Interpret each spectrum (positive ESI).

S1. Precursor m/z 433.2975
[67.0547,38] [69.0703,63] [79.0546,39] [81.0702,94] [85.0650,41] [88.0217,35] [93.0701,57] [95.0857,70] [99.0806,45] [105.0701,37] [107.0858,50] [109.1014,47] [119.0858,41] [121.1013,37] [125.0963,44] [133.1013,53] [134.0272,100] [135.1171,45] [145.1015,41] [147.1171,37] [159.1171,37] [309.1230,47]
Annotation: The ion is C26H41O5+. Retention time: 249 s.
Fragment ions: 159.1171: C12H15+; 147.1171: C11H15+; 145.1015: C11H13+; 135.1171: C10H15+; 125.0963: C8H13O+; 119.0858: C9H11+; 109.1014: C8H13+; 107.0858: C8H11+; 105.0701: C8H9+; 99.0806: C6H11O+; 95.0857: C7H11+; 93.0701: C7H9+; 85.0650: C5H9O+; 81.0702: C6H9+; 79.0546: C6H7+; 69.0703: C5H9+; 67.0547: C5H7+

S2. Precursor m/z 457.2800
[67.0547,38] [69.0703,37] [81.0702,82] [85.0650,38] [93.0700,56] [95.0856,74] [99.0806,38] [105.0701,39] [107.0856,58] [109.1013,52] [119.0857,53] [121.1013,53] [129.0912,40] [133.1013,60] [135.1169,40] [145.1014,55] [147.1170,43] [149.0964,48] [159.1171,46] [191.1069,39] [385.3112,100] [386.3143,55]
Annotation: Best ion formula, uncertain: C24H41O8+. Another ion of the same compound would help confirm this. Retention time: 248 s.
Fragment ions: 191.1069: C12H15O2+; 159.1171: C12H15+; 149.0964: C10H13O+; 147.1170: C11H15+; 145.1014: C11H13+; 135.1169: C10H15+; 129.0912: C7H13O2+; 119.0857: C9H11+; 109.1013: C8H13+; 107.0856: C8H11+; 105.0701: C8H9+; 99.0806: C6H11O+; 95.0856: C7H11+; 93.0700: C7H9+; 85.0650: C5H9O+; 81.0702: C6H9+; 69.0703: C5H9+; 67.0547: C5H7+

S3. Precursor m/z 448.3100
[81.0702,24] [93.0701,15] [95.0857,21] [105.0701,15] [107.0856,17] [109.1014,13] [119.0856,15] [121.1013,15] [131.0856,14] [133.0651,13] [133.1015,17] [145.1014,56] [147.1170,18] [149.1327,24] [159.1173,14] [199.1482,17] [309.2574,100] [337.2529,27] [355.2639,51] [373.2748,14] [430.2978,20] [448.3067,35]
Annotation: Precursor loses H2O to 430.2978. Small ions: 159.1173 C12H15+, 149.1327 C11H17+, 147.1170 C11H15+, 145.1014 C11H13+, 131.0856 C10H11+, 119.0856 C9H11+, 109.1014 C8H13+, 107.0856 C8H11+, 105.0701 C8H9+, 95.0857 C7H11+, 93.0701 C7H9+, 81.0702 C6H9+. Formula: undetermined. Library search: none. Retention time: 249 s.

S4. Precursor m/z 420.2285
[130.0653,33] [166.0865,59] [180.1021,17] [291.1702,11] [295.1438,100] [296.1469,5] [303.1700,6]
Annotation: Best ion formula, uncertain: C25H30N3O3+. Retention time: 250 s.
Fragment ions: 303.1700: C17H23N2O3+; 295.1438: C18H19N2O2+; 291.1702: C16H23N2O3+; 180.1021: C10H14NO2+; 166.0865: C9H12NO2+; 130.0653: C9H8N+

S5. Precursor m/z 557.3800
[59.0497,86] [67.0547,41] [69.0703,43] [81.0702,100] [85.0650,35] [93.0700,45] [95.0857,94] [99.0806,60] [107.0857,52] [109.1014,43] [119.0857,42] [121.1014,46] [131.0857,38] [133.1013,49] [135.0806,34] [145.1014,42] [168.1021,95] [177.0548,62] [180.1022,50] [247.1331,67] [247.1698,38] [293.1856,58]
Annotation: Small ions: 145.1014 C11H13+, 131.0857 C10H11+, 119.0857 C9H11+, 109.1014 C8H13+, 107.0857 C8H11+, 95.0857 C7H11+, 93.0700 C7H9+, 81.0702 C6H9+, 69.0703 C5H9+, 67.0547 C5H7+, 59.0497 C3H7O+. Tentative formulas, best first: C29H53N2O8+, score 0.18. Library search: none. Retention time: 248 s.

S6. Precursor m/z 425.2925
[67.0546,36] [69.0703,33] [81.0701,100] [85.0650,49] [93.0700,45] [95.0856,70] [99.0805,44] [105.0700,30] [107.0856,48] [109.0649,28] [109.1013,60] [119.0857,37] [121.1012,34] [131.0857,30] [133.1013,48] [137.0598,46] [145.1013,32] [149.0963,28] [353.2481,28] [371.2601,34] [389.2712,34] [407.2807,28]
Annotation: Best ion formula, uncertain: C24H41O6+. Another ion of the same compound would help confirm this. Retention time: 245 s.
Fragment ions: 407.2807: C24H39O5+; 389.2712: C24H37O4+; 371.2601: C24H35O3+; 353.2481: C24H33O2+; 149.0963: C10H13O+; 145.1013: C11H13+; 137.0598: C8H9O2+; 131.0857: C10H11+; 119.0857: C9H11+; 109.1013: C8H13+; 109.0649: C7H9O+; 107.0856: C8H11+; 105.0700: C8H9+; 99.0805: C6H11O+; 95.0856: C7H11+; 93.0700: C7H9+; 85.0650: C5H9O+; 81.0701: C6H9+; 69.0703: C5H9+; 67.0546: C5H7+

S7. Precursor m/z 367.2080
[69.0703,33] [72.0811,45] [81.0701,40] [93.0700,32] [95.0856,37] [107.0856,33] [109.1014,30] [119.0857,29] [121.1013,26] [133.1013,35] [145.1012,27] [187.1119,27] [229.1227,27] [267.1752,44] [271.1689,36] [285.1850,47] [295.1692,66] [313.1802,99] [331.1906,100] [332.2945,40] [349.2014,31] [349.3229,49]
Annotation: Ion C18H32NaO6+, likely [M+Na]+ of C18H32O6; structure open. A better scan would help confirm this. Retention time: 251 s.
Fragment ions: 229.1227: C15H17O2+; 187.1119: C13H15O+; 145.1012: C11H13+; 119.0857: C9H11+; 109.1014: C8H13+; 107.0856: C8H11+; 95.0856: C7H11+; 93.0700: C7H9+; 81.0701: C6H9+; 69.0703: C5H9+

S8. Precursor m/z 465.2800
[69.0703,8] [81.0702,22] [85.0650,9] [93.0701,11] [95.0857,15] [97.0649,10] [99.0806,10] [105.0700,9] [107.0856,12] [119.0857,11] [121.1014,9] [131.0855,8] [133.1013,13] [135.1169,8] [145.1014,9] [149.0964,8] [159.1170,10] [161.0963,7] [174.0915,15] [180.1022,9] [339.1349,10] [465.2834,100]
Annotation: Ion C24H42NaO7+, likely [M+Na]+ of C24H42O7; structure open. Another ion of the same compound would help confirm this. Retention time: 246 s.
Fragment ions: 465.2834: C24H42NaO7+ precursor; 161.0963: C11H13O+; 159.1170: C12H15+; 149.0964: C10H13O+; 145.1014: C11H13+; 135.1169: C10H15+; 131.0855: C10H11+; 119.0857: C9H11+; 107.0856: C8H11+; 105.0700: C8H9+; 99.0806: C6H11O+; 97.0649: C6H9O+; 95.0857: C7H11+; 93.0701: C7H9+; 85.0650: C5H9O+; 81.0702: C6H9+; 69.0703: C5H9+

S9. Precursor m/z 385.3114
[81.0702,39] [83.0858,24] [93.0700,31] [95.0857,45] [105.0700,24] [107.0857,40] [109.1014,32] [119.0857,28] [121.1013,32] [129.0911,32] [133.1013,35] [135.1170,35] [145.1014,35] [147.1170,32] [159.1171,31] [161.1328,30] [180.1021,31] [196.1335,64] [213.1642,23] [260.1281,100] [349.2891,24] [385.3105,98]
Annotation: The ion is C26H41O2+. Class: Steroids and steroid derivatives. Retention time: 248 s.
Fragment ions: 385.3105: C26H41O2+ precursor; 349.2891: C26H37+; 213.1642: C16H21+; 161.1328: C12H17+; 159.1171: C12H15+; 147.1170: C11H15+; 145.1014: C11H13+; 135.1170: C10H15+; 129.0911: C7H13O2+; 119.0857: C9H11+; 109.1014: C8H13+; 107.0857: C8H11+; 105.0700: C8H9+; 95.0857: C7H11+; 93.0700: C7H9+; 83.0858: C6H11+; 81.0702: C6H9+

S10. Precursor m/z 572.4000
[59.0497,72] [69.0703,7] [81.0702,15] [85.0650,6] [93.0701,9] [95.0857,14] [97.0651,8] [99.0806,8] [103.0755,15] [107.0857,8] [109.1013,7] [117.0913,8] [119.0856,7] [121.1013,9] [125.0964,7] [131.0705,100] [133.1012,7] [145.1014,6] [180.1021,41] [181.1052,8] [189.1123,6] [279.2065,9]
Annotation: The ion is C27H58NO11+. A better scan would help confirm this. Retention time: 252 s.
Fragment ions: 189.1123: C9H17O4+; 180.1021: C10H14NO2+; 145.1014: C11H13+; 131.0705: C6H11O3+; 125.0964: C8H13O+; 119.0856: C9H11+; 117.0913: C6H13O2+; 109.1013: C8H13+; 107.0857: C8H11+; 103.0755: C5H11O2+; 99.0806: C6H11O+; 97.0651: C6H9O+; 95.0857: C7H11+; 93.0701: C7H9+; 85.0650: C5H9O+; 81.0702: C6H9+; 69.0703: C5H9+; 59.0497: C3H7O+

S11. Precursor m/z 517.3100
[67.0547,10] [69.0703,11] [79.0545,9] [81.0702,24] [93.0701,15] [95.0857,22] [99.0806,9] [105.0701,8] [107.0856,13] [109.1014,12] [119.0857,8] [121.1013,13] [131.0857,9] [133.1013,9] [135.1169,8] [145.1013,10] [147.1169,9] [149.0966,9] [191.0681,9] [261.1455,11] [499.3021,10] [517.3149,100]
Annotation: Precursor loses H2O to 499.3021. Small ions: 149.0966 C10H13O+, 147.1169 C11H15+, 145.1013 C11H13+, 135.1169 C10H15+, 131.0857 C10H11+, 119.0857 C9H11+, 109.1014 C8H13+, 107.0856 C8H11+, 105.0701 C8H9+, 95.0857 C7H11+, 93.0701 C7H9+, 81.0702 C6H9+, 79.0545 C6H7+, 69.0703 C5H9+, 67.0547 C5H7+. Tentative formulas, best first: C25H45N2O9+, score 0.23. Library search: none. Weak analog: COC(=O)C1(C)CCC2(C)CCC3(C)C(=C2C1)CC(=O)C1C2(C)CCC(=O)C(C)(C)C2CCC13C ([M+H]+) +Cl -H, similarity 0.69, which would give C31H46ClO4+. Retention time: 253 s.

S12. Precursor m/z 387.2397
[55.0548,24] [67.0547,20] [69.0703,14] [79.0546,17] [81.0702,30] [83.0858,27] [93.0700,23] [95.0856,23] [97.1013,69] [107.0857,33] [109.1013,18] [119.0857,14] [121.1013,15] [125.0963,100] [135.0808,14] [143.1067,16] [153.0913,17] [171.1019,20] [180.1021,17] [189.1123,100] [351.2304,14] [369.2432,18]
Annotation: Best ion formula, uncertain: C20H35O7+. Retention time: 246 s.
Fragment ions: 189.1123: C9H17O4+; 171.1019: C9H15O3+; 153.0913: C9H13O2+; 143.1067: C8H15O2+; 135.0808: C9H11O+; 125.0963: C8H13O+; 119.0857: C9H11+; 109.1013: C8H13+; 107.0857: C8H11+; 97.1013: C7H13+; 95.0856: C7H11+; 93.0700: C7H9+; 83.0858: C6H11+; 81.0702: C6H9+; 79.0546: C6H7+; 69.0703: C5H9+; 67.0547: C5H7+; 55.0548: C4H7+

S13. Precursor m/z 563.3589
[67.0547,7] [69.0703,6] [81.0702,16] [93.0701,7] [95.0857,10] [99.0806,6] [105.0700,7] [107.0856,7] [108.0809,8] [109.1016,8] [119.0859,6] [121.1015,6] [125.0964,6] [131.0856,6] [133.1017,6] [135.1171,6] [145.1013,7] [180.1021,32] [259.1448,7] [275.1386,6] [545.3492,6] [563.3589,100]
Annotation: Precursor loses H2O to 545.3492. Small ions: 145.1013 C11H13+, 135.1171 C10H15+, 131.0856 C10H11+, 119.0859 C9H11+, 109.1016 C8H13+, 108.0809 C7H10N+, 107.0856 C8H11+, 105.0700 C8H9+, 95.0857 C7H11+, 93.0701 C7H9+, 81.0702 C6H9+, 69.0703 C5H9+, 67.0547 C5H7+. Tentative formulas, best first: C33H47N4O4+, score 0.19. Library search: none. Retention time: 247 s.

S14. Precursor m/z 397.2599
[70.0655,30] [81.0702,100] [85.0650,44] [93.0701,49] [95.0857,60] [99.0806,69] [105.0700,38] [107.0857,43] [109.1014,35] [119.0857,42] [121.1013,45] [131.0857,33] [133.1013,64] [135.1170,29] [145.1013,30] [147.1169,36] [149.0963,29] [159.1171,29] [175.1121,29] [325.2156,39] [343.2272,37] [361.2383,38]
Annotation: Precursor loses 2 H2O to 361.2383, 3 H2O to 343.2272. Small ions: 159.1171 C12H15+, 147.1169 C11H15+, 145.1013 C11H13+, 135.1170 C10H15+, 131.0857 C10H11+, 119.0857 C9H11+, 109.1014 C8H13+, 107.0857 C8H11+, 105.0700 C8H9+, 95.0857 C7H11+, 93.0701 C7H9+, 81.0702 C6H9+, 70.0655 C4H8N+. Tentative formulas, best first: C23H33N4O2+, score 0.14. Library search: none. Retention time: 247 s.

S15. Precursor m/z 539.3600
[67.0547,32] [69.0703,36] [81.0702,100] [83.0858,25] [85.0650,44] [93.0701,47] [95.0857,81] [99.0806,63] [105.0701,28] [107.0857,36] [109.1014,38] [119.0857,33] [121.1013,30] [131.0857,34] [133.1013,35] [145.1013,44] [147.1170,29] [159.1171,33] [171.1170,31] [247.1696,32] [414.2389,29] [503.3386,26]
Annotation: Precursor loses 2 H2O to 503.3386. Small ions: 171.1170 C13H15+, 159.1171 C12H15+, 147.1170 C11H15+, 145.1013 C11H13+, 131.0857 C10H11+, 119.0857 C9H11+, 109.1014 C8H13+, 107.0857 C8H11+, 105.0701 C8H9+, 95.0857 C7H11+, 93.0701 C7H9+, 83.0858 C6H11+, 81.0702 C6H9+, 69.0703 C5H9+, 67.0547 C5H7+. Tentative formulas, best first: C30H51O8+, score 0.18. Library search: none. Retention time: 250 s.

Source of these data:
Acquired on: Q Exactive
Run type: blank
Method: C18 positive ESI, Q Exactive
Title: Amerindians UrbanizationGradient
